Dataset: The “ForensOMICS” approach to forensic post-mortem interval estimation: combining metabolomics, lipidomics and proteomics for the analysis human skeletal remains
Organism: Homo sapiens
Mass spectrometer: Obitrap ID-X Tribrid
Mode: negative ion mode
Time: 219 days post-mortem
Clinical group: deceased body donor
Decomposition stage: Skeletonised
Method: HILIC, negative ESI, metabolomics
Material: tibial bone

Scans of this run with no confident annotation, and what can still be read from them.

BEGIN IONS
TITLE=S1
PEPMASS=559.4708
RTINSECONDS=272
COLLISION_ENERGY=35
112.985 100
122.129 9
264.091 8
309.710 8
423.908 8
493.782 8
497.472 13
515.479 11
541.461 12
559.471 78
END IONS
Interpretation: Likely formula C36H64O4 ([M-H]-, ion C36H63O4-). The spectrum may be mixed.

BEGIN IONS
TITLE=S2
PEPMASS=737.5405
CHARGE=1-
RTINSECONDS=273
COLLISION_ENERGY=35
116.071 6 C5H10NO2-
130.087 6 C6H12NO2-
168.113 7 C8H14N3O-
261.794 8
448.388 37 C27H50N3O2-
452.386 10
466.399 17 C27H52N3O3-
496.410 12
520.330 8 C29H46NO7-
691.534 100 C39H71N4O6- (loss of CH2O2)
END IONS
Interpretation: Best ion formula, uncertain: C40H73N4O8-.

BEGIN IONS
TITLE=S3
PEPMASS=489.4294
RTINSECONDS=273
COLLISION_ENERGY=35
163.955 10
173.014 9
223.169 11 C14H23O2-
225.185 49 C14H25O2-
226.952 10
394.223 11
489.429 100 C32H57O3- precursor
END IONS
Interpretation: Best ion formula, uncertain: C32H57O3-. A better scan would help confirm this.

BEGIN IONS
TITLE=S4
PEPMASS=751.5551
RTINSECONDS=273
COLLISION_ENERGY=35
91.922 5
130.086 12 C6H12NO2-
131.827 8
238.017 8
263.830 9
326.842 9
401.150 11
448.390 30 C27H50N3O2-
466.400 31
705.551 100 C40H73N4O6- (loss of CH2O2)
END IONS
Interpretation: Best ion formula, uncertain: C41H75N4O8-.

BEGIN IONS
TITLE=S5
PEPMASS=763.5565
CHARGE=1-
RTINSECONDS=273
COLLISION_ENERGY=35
168.113 5
186.124 4
460.387 21 C26H55NO3P-
474.403 7
478.399 17 C26H57NO4P-
492.415 12 C27H59NO4P-
508.409 13 C27H59NO5P-
522.424 6
627.519 18
717.551 100 C39H78N2O7P- (loss of CH2O2)
END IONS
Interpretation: Best ion formula, uncertain: C40H80N2O9P-. A better scan would help confirm this.

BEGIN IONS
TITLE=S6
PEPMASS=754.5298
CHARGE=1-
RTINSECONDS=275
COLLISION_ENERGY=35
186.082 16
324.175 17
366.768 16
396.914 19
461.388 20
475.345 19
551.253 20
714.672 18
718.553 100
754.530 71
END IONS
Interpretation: Precursor loses HCl to 718.553.

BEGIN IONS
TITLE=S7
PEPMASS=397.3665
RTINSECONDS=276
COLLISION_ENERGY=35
101.858 4
107.969 4
253.915 4
260.872 18
351.362 51 C24H47O- (loss of CH2O2)
362.858 4
363.249 4
397.367 100 C25H49O3- precursor
END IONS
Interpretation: Best ion formula, uncertain: C25H49O3-.

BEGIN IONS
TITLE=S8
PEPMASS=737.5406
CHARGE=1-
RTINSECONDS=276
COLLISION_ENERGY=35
168.113 6 C8H14N3O-
186.124 7 C8H16N3O2-
189.132 5
411.260 5 C20H35N4O5-
413.779 4
448.389 29 C27H50N3O2-
466.399 26 C27H52N3O3-
479.472 4 C29H59N4O-
496.409 15 C28H54N3O4-
691.535 100 C39H71N4O6- (loss of CH2O2)
END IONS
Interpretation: Best ion formula, uncertain: C40H73N4O8-.

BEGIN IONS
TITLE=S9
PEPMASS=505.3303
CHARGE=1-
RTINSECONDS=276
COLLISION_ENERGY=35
116.974 2
459.325 100 C32H43O2- (loss of CH2O2)
469.377 3
END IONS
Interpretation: Composition C33H45O4-; not identified further. A better scan would help confirm this.

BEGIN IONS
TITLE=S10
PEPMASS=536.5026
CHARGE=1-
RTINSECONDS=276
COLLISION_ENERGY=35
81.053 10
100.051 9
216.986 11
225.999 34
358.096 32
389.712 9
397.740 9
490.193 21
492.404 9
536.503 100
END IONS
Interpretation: Best ion formula, uncertain: C34H66NO3-. A better scan would help confirm this. Much of the strong signal is not assigned to this ion. The spectrum may be mixed.

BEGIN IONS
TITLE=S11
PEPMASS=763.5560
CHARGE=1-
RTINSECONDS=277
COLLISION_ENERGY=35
186.124 4
391.330 7
411.260 8
460.388 4 C26H55NO3P-
474.404 31 C27H57NO3P-
492.415 23 C27H59NO4P-
522.425 10 C28H61NO5P-
627.518 23
703.543 4
717.552 100 C39H78N2O7P- (loss of CH2O2)
END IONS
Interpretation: Best ion formula, uncertain: C40H80N2O9P-. A better scan would help confirm this.

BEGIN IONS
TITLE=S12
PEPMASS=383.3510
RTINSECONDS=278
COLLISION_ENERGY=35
84.008 4
87.012 3
156.007 3
179.982 3
181.202 3
337.346 39 C23H45O- (loss of CH2O2)
365.336 3
365.693 3
370.781 3
383.351 100 C24H47O3- precursor
END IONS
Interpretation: Best ion formula, uncertain: C24H47O3-.

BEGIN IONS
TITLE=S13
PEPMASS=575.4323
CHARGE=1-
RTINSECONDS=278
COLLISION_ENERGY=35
74.004 4
102.878 4
241.216 98 C15H29O2-
333.209 22
366.065 4
418.133 3
557.958 4
575.433 100 C35H59O6- precursor
END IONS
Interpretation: Best ion formula, uncertain: C35H59O6-.

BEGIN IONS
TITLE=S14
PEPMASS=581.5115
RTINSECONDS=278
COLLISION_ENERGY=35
87.991 7
148.078 7
242.840 7
281.246 15 C18H33O2-
299.258 100 C18H35O3-
404.036 7
490.159 7
537.226 8
581.513 86 C36H69O5- precursor
END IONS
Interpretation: Likely formula C36H70O5 ([M-H]-, ion C36H69O5-).
Structure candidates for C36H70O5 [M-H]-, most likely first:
- 12-(7-hydroxyoctadecanoyloxy)octadecanoic acid, CCCCCCCCCCCC(O)CCCCCC(=O)OC(CCCCCC)CCCCCCCCCCC(=O)O 0.36
- 12-(12-hydroxyoctadecanoyloxy)octadecanoic acid, CCCCCCC(O)CCCCCCCCCCC(=O)OC(CCCCCC)CCCCCCCCCCC(=O)O 0.19
- 4-(12-hydroxyoctadecanoyloxy)octadecanoic acid, CCCCCCCCCCCCCCC(CCC(=O)O)OC(=O)CCCCCCCCCCC(O)CCCCCC 0.06
- 2-(12-hydroxyoctadecanoyloxy)octadecanoic acid, CCCCCCCCCCCCCCCCC(OC(=O)CCCCCCCCCCC(O)CCCCCC)C(=O)O 0.05
- other 0.34

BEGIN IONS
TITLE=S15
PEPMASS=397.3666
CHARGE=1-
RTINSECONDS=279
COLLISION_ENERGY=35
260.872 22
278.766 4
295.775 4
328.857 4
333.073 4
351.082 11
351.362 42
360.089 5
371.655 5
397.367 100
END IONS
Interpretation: Best ion formula, uncertain: C25H49O3-.

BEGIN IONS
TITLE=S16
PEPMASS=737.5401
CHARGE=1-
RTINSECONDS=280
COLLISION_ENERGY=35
130.086 10 C6H12NO2-
192.112 10 C10H14N3O-
236.289 11
237.752 12
243.899 12
373.431 13
374.165 11
448.389 29 C27H50N3O2-
483.540 15 C30H67N4-
691.535 100 C39H71N4O6- (loss of CH2O2)
END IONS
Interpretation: Best ion formula, uncertain: C40H73N4O8-. A better scan would help confirm this.

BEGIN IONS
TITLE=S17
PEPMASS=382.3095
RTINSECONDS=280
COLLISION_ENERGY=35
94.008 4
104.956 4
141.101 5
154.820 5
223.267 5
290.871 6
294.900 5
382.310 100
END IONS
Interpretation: Best ion formula, uncertain: C26H40NO-. A better scan would help confirm this.

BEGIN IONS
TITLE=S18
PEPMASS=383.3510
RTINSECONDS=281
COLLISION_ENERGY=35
81.934 3
84.009 4
86.883 3
92.024 3
178.897 4
291.984 4
314.318 4
335.330 5 C23H43O- (loss of CH4O2)
337.346 49 C23H45O- (loss of CH2O2)
383.351 100 C24H47O3- precursor
END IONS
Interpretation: Composition C24H47O3-; not identified further. Class: Fatty Acyls. A better scan would help confirm this.

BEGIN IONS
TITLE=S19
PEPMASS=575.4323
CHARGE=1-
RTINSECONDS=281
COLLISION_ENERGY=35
235.002 6
238.126 7
241.216 96 C15H29O2-
249.929 7
333.209 30 C20H29O4-
506.224 6
571.496 7
575.433 100 C35H59O6- precursor
END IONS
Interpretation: Best ion formula, uncertain: C35H59O6-.

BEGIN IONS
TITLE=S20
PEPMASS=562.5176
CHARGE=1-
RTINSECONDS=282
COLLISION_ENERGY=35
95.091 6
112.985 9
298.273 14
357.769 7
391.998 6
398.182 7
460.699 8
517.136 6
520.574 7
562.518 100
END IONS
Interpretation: Best ion formula, uncertain: C36H68NO3-. A better scan would help confirm this.

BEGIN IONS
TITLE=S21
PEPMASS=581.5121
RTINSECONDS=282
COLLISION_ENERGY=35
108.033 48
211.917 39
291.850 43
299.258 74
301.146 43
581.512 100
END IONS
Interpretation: Composition C36H69O5-; not identified further. A better scan would help confirm this.

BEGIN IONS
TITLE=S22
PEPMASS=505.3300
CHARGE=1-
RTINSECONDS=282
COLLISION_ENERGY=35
114.107 2
126.908 2
152.803 3
459.325 100 C32H43O2- (loss of CH2O2)
469.377 4
505.330 6 C33H45O4- precursor
END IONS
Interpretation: Composition C33H45O4-; not identified further. A better scan would help confirm this.

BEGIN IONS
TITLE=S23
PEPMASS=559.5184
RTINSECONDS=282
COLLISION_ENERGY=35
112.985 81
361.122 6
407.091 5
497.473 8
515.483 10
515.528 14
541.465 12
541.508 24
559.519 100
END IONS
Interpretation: Reads as inorganic or metal-containing ion. The spectrum may be mixed.

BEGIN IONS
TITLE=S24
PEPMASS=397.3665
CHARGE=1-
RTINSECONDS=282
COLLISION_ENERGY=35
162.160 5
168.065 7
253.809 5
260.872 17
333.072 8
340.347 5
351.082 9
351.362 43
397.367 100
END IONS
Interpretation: Best ion formula, uncertain: C25H49O3-.

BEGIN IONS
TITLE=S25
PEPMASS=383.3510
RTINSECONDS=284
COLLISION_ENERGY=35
81.075 4
84.009 4
149.915 4
152.096 4
161.840 4
199.180 4
297.958 4
337.346 39 C23H45O- (loss of CH2O2)
367.313 4
383.351 100 C24H47O3- precursor
END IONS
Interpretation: Best ion formula, uncertain: C24H47O3-.

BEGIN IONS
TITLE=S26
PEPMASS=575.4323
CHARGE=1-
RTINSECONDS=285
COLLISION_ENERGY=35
104.953 10
112.985 14
113.145 8
241.216 100 C15H29O2-
333.209 29 C20H29O4-
357.237 8
423.318 8
529.820 11
575.433 96 C35H59O6- precursor
END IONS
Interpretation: Best ion formula, uncertain: C35H59O6-. A better scan would help confirm this.

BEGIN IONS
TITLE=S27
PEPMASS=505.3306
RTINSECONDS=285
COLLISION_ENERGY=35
71.089 11
139.004 11
183.851 11
459.325 100 C32H43O2- (loss of CH2O2)
END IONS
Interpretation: Composition C33H45O4-; not identified further. A better scan would help confirm this.

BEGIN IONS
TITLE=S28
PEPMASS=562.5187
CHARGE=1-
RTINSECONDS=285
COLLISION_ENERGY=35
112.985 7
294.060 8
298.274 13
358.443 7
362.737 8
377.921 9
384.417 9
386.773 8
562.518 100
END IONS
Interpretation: Best ion formula, uncertain: C36H68NO3-. A better scan would help confirm this.

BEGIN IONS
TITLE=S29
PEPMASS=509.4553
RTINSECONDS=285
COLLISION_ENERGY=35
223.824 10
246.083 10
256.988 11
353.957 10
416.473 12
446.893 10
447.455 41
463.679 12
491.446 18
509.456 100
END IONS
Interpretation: Best ion formula, uncertain: C32H61O4-. The spectrum may be mixed.

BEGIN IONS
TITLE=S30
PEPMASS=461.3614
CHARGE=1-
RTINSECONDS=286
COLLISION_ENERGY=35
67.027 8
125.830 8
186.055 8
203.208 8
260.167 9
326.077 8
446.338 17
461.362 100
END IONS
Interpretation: Composition C29H49O4-; not identified further. A better scan would help confirm this.

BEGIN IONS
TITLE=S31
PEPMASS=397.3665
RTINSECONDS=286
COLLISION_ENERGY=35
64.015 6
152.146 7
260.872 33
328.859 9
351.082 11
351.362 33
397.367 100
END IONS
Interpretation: Best ion formula, uncertain: C25H49O3-.

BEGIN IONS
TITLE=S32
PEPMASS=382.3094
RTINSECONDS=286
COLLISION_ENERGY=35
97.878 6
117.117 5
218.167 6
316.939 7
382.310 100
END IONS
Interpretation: Best ion formula, uncertain: C26H40NO-. A better scan would help confirm this.

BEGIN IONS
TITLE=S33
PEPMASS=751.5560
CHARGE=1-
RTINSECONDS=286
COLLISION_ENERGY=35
240.050 9 C10H10NO6-
262.002 9
448.388 38 C27H50N3O2-
466.398 36 C27H52N3O3-
490.211 11
496.409 17
588.951 11
692.042 11
705.549 100 C40H73N4O6- (loss of CH2O2)
728.969 11
END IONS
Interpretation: Best ion formula, uncertain: C41H75N4O8-.

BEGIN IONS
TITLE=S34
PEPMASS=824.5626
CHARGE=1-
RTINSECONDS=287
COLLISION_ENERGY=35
96.969 9 H2O4P-
194.959 8
275.991 9 C8H7NO8P-
297.842 8
617.418 9 C33H62O8P-
662.510 20 C36H73NO7P-
670.507 8
791.954 9
794.974 8
824.562 100 C42H83NO12P- precursor
END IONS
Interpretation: Lipid PI-Cer 36:0;O3 (C42H84NO12P, [M-H]-); chains and positions are not fixed. A better scan would help confirm this.
